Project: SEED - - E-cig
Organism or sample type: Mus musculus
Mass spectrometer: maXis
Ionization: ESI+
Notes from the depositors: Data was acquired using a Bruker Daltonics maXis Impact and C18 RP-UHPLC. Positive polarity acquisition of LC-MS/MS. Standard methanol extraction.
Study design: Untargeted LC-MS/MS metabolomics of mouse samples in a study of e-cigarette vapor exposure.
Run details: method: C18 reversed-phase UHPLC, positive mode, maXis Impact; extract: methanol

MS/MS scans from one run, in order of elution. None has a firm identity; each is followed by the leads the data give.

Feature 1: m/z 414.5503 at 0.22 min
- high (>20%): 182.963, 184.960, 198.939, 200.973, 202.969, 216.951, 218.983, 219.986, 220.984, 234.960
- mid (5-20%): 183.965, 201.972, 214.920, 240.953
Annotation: Reads as inorganic or metal-containing ion. Estimated probability 0.65.

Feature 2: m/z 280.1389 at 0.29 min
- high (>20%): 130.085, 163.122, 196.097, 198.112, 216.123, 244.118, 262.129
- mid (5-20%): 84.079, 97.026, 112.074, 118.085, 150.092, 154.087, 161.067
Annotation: Ion C11H22NO7+, likely [M+H]+ of C11H21NO7; structure open. Class: Carboxylic acids and derivatives. A better scan would help confirm this. Estimated probability 0.92.
Structure candidates for C11H21NO7 [M+H]+, most likely first: CC(C)C(NCC(=O)C(O)C(O)C(O)CO)C(=O)O: 7%; N-(1-Deoxy-1-fructosyl)valine, CC(C)C(NCC1(O)OC(CO)C(O)C1O)C(=O)O: 7%; N-(1-deoxy-fructopyranos-1-yl)-valine betaine, CC(C)C(NCC1(O)OCC(O)C(O)C1O)C(=O)O: 5%; CC(C)C(NC(C=O)C(O)C(O)C(O)CO)C(=O)O: 4%; none of these: 77%
Peaks: 216.123: C10H18NO4+ (CH2O2 + H2O lost); 198.112: C10H16NO3+ (CH6O4 lost); 130.085: C6H12NO2+; 118.085: C5H12NO2+; 112.074: C6H10NO+

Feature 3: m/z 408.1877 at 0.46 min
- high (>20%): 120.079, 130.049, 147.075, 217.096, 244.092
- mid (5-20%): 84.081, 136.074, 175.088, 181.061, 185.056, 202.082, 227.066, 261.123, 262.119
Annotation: Likely Phe-Asn-Gln, NC(=O)CCC(NC(=O)C(CC(N)=O)NC(=O)C(N)Cc1ccccc1)C(=O)O or a close isomer (C18H25N5O6, [M+H]+). Class: Polypeptides. Estimated probability 0.72.
Structure candidates for C18H25N5O6 [M+H]+, most likely first: Phe-Asn-Gln, NC(=O)CCC(NC(=O)C(CC(N)=O)NC(=O)C(N)Cc1ccccc1)C(=O)O: 72%; none of these: 28%
Peaks: 261.123: C17H15N3+•; 227.066: C12H9N3O2+•; 217.096: C12H13N2O2+; 202.082: C7H12N3O4+; 147.075: C5H11N2O3+; 136.074: C6H8N4+•; 130.049: C5H8NO3+; 120.079: C8H10N+; 84.081: C5H10N+

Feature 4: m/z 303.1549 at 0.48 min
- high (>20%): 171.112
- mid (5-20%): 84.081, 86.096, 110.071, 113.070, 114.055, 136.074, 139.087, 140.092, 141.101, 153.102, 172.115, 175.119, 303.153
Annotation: Best ion formula, uncertain: C13H23N2O6+. The call may need more than this one scan. Estimated probability 0.58.
Structure candidates for C13H22N2O6 [M+H]+, most likely first: CC(=O)NC(CCCN(O)C(=O)C=C(C)CCO)C(=O)O: 29%; none of these: 71%
Peaks: 303.153: C13H23N2O6+ (precursor); 171.112: C8H15N2O2+; 141.101: C7H13N2O+; 136.074: C8H10NO+; 114.055: C5H8NO2+; 113.070: C5H9N2O+; 86.096: C5H12N+; 84.081: C5H10N+

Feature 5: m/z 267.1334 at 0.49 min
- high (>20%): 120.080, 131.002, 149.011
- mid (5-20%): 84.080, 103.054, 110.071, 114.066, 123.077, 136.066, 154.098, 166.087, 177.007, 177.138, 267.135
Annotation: Best ion formula, uncertain: C13H19N2O4+. Class: Carboxylic acids and derivatives. Estimated probability 0.52.
Peaks: 267.135: C13H19N2O4+ (precursor); 177.138: C11H17N2+ (C2H2O4 lost); 120.080: C8H10N+; 103.054: C8H7+; 84.080: C5H10N+

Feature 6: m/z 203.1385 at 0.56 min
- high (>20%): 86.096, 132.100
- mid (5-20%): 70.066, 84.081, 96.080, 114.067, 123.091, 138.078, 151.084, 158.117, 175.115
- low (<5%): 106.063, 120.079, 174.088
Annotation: [M+H]+ of C9H18N2O3; a weak lead is Ala-Leu, CC(C)CC(NC(=O)C(C)N)C(=O)O or something close to it. Class: Carboxylic acids and derivatives. Estimated probability 0.51.
Structure candidates for C9H18N2O3 [M+H]+, most likely first: Ala-Leu, CC(C)CC(NC(=O)C(C)N)C(=O)O: 51%; Ala-Ile, CCC(C)C(NC(=O)C(C)N)C(=O)O: 10%; none of these: 39%
Peaks: 158.117: C8H16NO2+ (CH3NO lost); 132.100: C6H14NO2+ (C3H5NO lost); 123.091: C7H11N2+ (C2H8O3 lost); 96.080: C6H10N+; 86.096: C5H12N+; 84.081: C5H10N+

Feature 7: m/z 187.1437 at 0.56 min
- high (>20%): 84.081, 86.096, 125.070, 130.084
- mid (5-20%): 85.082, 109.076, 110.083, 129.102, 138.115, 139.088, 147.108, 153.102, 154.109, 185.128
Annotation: Ion C9H19N2O2+, likely [M+H]+ of C9H18N2O2; structure open. Estimated probability 0.80.
Peaks: 153.102: C8H13N2O+ (CH6O lost); 129.102: C6H13N2O+ (C3H6O lost); 125.070: C6H9N2O+ (C3H10O lost); 86.096: C5H12N+; 84.081: C5H10N+

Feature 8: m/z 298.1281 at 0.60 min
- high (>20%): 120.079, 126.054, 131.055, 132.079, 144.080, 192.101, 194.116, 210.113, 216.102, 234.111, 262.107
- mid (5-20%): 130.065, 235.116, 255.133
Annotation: Ion C14H20NO6+, likely [M+H]+ of C14H19NO6; structure open. Estimated probability 0.87.
Structure candidates for C14H19NO6 [M+H]+, most likely first: O=C(O)C(Cc1ccccc1)NCC(=O)C(O)C(O)CO: 22%; O=C(O)C(Cc1ccccc1)NCC1(O)OCC(O)C1O: 18%; O=CC(NC(Cc1ccccc1)C(=O)O)C(O)C(O)CO (in silico): 3%; none of these: 57%
Peaks: 262.107: C14H16NO4+ (2 H2O lost); 234.111: C13H16NO3+ (CH2O2 + H2O lost); 194.116: C11H16NO2+; 192.101: C11H14NO2+; 144.080: C10H10N+; 130.065: C9H8N+; 126.054: C6H8NO2+; 120.079: C8H10N+

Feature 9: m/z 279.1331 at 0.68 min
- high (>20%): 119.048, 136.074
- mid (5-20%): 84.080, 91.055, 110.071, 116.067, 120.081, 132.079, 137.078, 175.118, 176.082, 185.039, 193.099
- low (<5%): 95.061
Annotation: [M+H]+ of C14H18N2O4; a weak lead is tyrosyl-proline, NC(Cc1ccc(O)cc1)C(=O)N1CCCC1C(=O)O or something close to it. Class: Carboxylic acids and derivatives. A better scan would help confirm this. Estimated probability 0.62.
Structure candidates for C14H18N2O4 [M+H]+, most likely first: tyrosyl-proline, NC(Cc1ccc(O)cc1)C(=O)N1CCCC1C(=O)O: 62%; NC(Cc1ccccc1)C(=O)N1CC(O)CC1C(=O)O: 4%; none of these: 34%
Peaks: 136.074: C8H10NO+; 119.048: C8H7O+; 91.055: C7H7+; 84.080: C5H10N+

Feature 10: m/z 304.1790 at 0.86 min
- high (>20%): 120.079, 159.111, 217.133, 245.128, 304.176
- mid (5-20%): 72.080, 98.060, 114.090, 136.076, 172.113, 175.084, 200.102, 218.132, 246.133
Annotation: Fragments with one fitting formula: 98.060 C5H8NO+, 72.080 C4H10N+.

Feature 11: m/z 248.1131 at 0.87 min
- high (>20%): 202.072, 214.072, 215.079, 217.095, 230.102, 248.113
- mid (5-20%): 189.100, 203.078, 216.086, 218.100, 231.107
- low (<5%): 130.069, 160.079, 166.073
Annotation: Ion C11H14N5O2+, likely [M+H]+ of C11H13N5O2; structure open. Estimated probability 0.76.
Structure candidates for C11H13N5O2 [M+H]+, most likely first: CC(CO)c1cn2c3nc[nH]c3c(=O)n(C)c2n1 (in silico): 17%; none of these: 83%
Peaks: 248.113: C11H14N5O2+ (precursor); 230.102: C11H12N5O+ (H2O lost); 217.095: C10H11N5O+•; 216.086: C10H10N5O+ (CH4O lost); 215.079: C10H9N5O+•; 214.072: C10H8N5O+ (CH6O lost); 203.078: C9H9N5O+•; 202.072: C9H8N5O+ (C2H6O lost)

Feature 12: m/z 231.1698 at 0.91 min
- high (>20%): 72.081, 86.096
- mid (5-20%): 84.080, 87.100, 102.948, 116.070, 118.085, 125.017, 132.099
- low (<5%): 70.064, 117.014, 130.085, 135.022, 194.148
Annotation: [M+H]+ of C11H22N2O3; a weak lead is H-Ile-Val-OH, CCC(C)C(N)C(=O)NC(C(=O)O)C(C)C or something close to it. Class: Carboxylic acids and derivatives. Estimated probability 0.58.
Structure candidates for C11H22N2O3 [M+H]+, most likely first: H-Ile-Val-OH, CCC(C)C(N)C(=O)NC(C(=O)O)C(C)C: 11%; Leucylvaline, CC(C)CC(N)C(=O)NC(C(=O)O)C(C)C: 9%; none of these: 80%
Peaks: 130.085: C6H12NO2+; 116.070: C5H10NO2+; 86.096: C5H12N+; 84.080: C5H10N+; 72.081: C4H10N+

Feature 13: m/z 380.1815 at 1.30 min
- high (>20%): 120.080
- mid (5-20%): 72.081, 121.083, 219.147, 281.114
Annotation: [M+H]+ of C18H25N3O6; a weak lead is Val-Phe-Asp, CC(C)C(N)C(=O)NC(Cc1ccccc1)C(=O)NC(CC(=O)O)C(=O)O or something close to it. Class: Polypeptides. Estimated probability 0.61.
Structure candidates for C18H25N3O6 [M+H]+, most likely first: Val-Phe-Asp, CC(C)C(N)C(=O)NC(Cc1ccccc1)C(=O)NC(CC(=O)O)C(=O)O: 61%; none of these: 39%
Peaks: 281.114: C16H15N3O2+•; 219.147: C13H19N2O+; 120.080: C8H10N+; 72.081: C4H10N+

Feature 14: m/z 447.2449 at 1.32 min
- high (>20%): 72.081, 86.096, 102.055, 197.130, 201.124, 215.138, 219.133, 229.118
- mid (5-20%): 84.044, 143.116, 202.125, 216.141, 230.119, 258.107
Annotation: Ion C19H35N4O8+, likely [M+H]+ of C19H34N4O8; structure open. Class: Polypeptides. Estimated probability 0.96.
Structure candidates for C19H34N4O8 [M+H]+, most likely first: CC(C)CC(NC(=O)C(CCC(=O)O)NC(=O)C(N)C(C)C)C(=O)NC(CO)C(=O)O (in silico): 12%; CCC(C)C(NC(=O)C(CCC(=O)O)NC(=O)C(N)C(C)C)C(=O)NC(CO)C(=O)O (in silico): 5%; none of these: 83%
Peaks: 258.107: C10H16N3O5+; 229.118: C10H17N2O4+; 219.133: C9H19N2O4+; 215.138: C10H19N2O3+; 102.055: C4H8NO2+; 86.096: C5H12N+; 84.044: C4H6NO+

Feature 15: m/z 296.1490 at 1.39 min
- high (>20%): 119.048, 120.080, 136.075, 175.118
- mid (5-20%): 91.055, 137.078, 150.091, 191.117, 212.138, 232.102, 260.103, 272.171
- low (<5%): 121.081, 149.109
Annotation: Fragments with one fitting formula: 150.091 C9H12NO+, 136.075 C8H10NO+, 120.080 C8H10N+. Possible markers: 136.075 (tyrosine immonium), 120.080 (phenylalanine immonium).

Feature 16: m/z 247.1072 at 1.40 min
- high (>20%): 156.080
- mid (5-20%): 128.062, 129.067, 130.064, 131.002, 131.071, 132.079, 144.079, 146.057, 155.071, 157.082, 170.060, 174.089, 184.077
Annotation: Ranked ion formulas (unconfirmed): C13H15N2O3+ (49% of fragment height). The first would be C13H14N2O3 as [M+H]+. If C13H15N2O3+: fragments: 174.089 C11H12NO+, 170.060 C11H8NO+, 156.080 C11H10N+, 132.079 C9H10N+, 130.064 C9H8N+.

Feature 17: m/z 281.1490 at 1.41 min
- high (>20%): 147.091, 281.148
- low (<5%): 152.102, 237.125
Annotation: Best ion formula, uncertain: C14H21N2O4+. The call may need more than this one scan. Estimated probability 0.72.
Peaks: 281.148: C14H21N2O4+ (precursor); 147.091: C9H11N2+

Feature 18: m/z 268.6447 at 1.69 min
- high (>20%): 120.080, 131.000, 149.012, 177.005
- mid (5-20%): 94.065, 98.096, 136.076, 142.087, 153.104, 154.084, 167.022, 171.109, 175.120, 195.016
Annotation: Unknown.

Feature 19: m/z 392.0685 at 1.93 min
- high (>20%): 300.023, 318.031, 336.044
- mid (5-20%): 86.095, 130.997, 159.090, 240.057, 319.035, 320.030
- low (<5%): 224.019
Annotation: Ranked ion formulas (unconfirmed): C14H13F3N3O7+ (87% of fragment height).

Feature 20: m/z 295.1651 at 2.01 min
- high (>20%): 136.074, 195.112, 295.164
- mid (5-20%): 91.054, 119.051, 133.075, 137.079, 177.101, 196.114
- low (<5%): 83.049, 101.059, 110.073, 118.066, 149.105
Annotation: Likely H-Tyr-Leu-OH, CC(C)CC(NC(=O)C(N)Cc1ccc(O)cc1)C(=O)O or a close isomer (C15H22N2O4, [M+H]+). Class: Carboxylic acids and derivatives. Estimated probability 0.84.
Structure candidates for C15H22N2O4 [M+H]+, most likely first: H-Tyr-Ile-OH, CCC(C)C(NC(=O)C(N)Cc1ccc(O)cc1)C(=O)O: 15%; H-Tyr-Leu-OH, CC(C)CC(NC(=O)C(N)Cc1ccc(O)cc1)C(=O)O: 9%; none of these: 76%
Peaks: 295.164: C15H23N2O4+ (precursor); 195.112: C10H15N2O2+; 177.101: C10H13N2O+; 136.074: C8H10NO+; 133.075: C8H9N2+; 101.059: C5H9O2+; 91.054: C7H7+; 83.049: C5H7O+

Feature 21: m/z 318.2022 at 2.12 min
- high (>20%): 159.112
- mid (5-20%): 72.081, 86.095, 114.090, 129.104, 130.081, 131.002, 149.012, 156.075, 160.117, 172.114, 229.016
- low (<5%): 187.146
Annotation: Best ion formula, uncertain: C14H28N3O5+. The call may need more than this one scan. Estimated probability 0.75.
Structure candidates for C14H27N3O5 [M+H]+, most likely first: Leu-Ser-Val, CC(C)CC(N)C(=O)NC(CO)C(=O)NC(C(=O)O)C(C)C: 9%; Ser-Leu-Val, CC(C)CC(NC(=O)C(N)CO)C(=O)NC(C(=O)O)C(C)C: 3%; none of these: 88%
Peaks: 159.112: C7H15N2O2+; 114.090: C6H12NO+; 72.081: C4H10N+

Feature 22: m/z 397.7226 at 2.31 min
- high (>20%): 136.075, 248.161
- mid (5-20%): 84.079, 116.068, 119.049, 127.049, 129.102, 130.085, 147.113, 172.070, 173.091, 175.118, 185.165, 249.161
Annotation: Fragments with one fitting formula: 173.091 C7H13N2O3+, 172.070 C6H10N3O3+, 136.075 C8H10NO+, 129.102 C6H13N2O+, 127.049 C5H7N2O2+. Possible markers: 136.075 (tyrosine immonium).

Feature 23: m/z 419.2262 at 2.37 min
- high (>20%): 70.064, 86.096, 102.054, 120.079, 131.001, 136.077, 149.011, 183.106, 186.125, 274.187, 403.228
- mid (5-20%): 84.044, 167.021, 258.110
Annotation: Fragments with one fitting formula: 102.054 C4H8NO2+, 86.096 C5H12N+, 84.044 C4H6NO+, 70.064 C4H8N+. Possible markers: 86.096 (leucine or isoleucine immonium), 84.044 (glutamate or glutamine fragment), 70.064 (proline immonium).

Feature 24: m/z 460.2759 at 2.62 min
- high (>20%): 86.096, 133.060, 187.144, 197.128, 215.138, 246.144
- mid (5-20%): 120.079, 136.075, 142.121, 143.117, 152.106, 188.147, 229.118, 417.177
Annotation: Ion C20H38N5O7+, likely [M+H]+ of C20H37N5O7; structure open. Estimated probability 0.92.
Peaks: 246.144: C10H20N3O4+; 229.118: C10H17N2O4+; 215.138: C10H19N2O3+; 197.128: C10H17N2O2+; 152.106: C9H14NO+; 143.117: C7H15N2O+; 136.075: C8H10NO+; 133.060: C4H9N2O3+; 86.096: C5H12N+

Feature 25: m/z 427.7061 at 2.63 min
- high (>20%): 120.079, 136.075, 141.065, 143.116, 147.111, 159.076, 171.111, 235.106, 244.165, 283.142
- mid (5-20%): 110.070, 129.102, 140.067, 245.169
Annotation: Fragments with one fitting formula: 147.111 C6H15N2O2+, 141.065 C6H9N2O2+, 129.102 C6H13N2O+, 120.079 C8H10N+, 110.070 C5H8N3+. Possible markers: 120.079 (phenylalanine immonium), 110.070 (histidine immonium).

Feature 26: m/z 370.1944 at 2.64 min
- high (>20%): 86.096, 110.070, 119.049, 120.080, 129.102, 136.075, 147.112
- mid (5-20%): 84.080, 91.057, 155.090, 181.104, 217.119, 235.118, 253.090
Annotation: Fragments with one fitting formula: 147.112 C6H15N2O2+, 136.075 C8H10NO+, 129.102 C6H13N2O+, 120.080 C8H10N+, 110.070 C5H8N3+, 86.096 C5H12N+, 84.080 C5H10N+. Possible markers: 136.075 (tyrosine immonium), 120.080 (phenylalanine immonium), 110.070 (histidine immonium).

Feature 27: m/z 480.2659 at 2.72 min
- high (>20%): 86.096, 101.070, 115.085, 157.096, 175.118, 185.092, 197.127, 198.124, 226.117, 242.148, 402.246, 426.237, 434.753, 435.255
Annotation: Fragments with one fitting formula: 115.085 C5H11N2O+, 101.070 C4H9N2O+, 86.096 C5H12N+. Possible markers: 86.096 (leucine or isoleucine immonium).

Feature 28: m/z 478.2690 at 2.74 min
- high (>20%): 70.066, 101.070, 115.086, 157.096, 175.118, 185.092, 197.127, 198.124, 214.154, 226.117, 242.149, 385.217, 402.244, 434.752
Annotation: Best ion formula, uncertain: C28H36N3O4+. Another ion of the same compound would help confirm this. Estimated probability 0.75.
Peaks: 242.149: C11H20N3O3+; 226.117: C10H16N3O3+; 214.154: C10H20N3O2+; 197.127: C10H17N2O2+; 185.092: C8H13N2O3+; 157.096: C7H13N2O2+; 115.086: C5H11N2O+; 101.070: C4H9N2O+; 70.066: C4H8N+

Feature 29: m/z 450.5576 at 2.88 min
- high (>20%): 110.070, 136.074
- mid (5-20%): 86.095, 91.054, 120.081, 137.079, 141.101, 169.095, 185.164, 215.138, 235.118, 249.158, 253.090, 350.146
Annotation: Fragments with one fitting formula: 120.081 C8H10N+, 110.070 C5H8N3+, 91.054 C7H7+, 86.095 C5H12N+. Possible markers: 110.070 (histidine immonium).
